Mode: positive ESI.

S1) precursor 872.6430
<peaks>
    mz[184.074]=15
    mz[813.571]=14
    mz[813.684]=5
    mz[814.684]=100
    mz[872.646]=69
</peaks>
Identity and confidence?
Ion formula C50H92NNaO7P+; adduct and structure open. Eluted at 8.0 min.

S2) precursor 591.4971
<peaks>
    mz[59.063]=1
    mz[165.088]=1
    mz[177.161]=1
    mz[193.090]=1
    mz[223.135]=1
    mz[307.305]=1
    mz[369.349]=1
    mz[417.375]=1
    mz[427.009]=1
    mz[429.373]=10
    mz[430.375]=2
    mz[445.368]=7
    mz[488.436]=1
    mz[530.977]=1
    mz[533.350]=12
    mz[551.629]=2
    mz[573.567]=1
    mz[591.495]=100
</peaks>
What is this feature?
Ion formula probably C35H68NaO5+. This ion alone may not settle the call. (p = 0.79). Eluted at 8.0 min.
Peak formulas, by exact mass: 165.088 C8H14NaO2+; 429.373 C27H50NaO2+; 445.368 C27H50NaO3+; 591.495 C35H68NaO5+ (precursor)

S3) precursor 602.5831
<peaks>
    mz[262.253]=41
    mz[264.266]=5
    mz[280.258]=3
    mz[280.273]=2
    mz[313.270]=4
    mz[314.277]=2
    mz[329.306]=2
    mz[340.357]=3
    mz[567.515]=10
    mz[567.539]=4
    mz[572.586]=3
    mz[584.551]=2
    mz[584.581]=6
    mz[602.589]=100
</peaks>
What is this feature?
Tentatively the lipid Cer 40:2;O2 (C40H77NO3, [M+H-H2O]+). A better scan would help confirm this. (p = 0.65). Eluted at 8.2 min.
Peak formulas, by exact mass: 262.253 C18H32N+; 340.357 C22H46NO+; 584.581 C40H74NO+; 602.589 C40H76NO2+ (precursor)

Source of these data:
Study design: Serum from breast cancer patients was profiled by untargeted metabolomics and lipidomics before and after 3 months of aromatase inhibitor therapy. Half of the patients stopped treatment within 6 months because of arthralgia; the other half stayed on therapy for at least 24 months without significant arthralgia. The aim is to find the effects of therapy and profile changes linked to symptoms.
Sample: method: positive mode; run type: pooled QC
Title: Metabolomics Workbench ST000695 - GNPS - Pilot metabolomics study of aromatase inhibitor associated arthralgias
